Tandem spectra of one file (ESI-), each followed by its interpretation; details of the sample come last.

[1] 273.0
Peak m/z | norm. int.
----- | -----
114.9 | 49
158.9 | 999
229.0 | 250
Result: Reads as inorganic or metal-containing ion. (p = 0.65).

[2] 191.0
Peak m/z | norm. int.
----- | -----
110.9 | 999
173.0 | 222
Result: Reads as inorganic or metal-containing ion. (p = 0.65).

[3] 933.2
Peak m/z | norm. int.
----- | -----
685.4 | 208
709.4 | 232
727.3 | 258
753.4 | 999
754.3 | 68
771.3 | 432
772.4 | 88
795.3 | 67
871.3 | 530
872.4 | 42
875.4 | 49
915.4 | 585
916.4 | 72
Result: Ion formula probably C42H45O24-.

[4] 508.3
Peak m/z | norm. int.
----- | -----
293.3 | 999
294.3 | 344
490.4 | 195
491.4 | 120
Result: Ion formula probably C23H43NO9P-. (p = 0.54).

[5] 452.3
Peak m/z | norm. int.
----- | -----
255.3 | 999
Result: Tentatively the lipid LPE 16:0 (C21H44NO7P, [M-H]-). (p = 0.54).

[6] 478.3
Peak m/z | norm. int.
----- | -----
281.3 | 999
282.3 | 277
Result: Ion formula probably C23H45NO7P-.

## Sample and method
Mass spectrometer: LTQ-FT
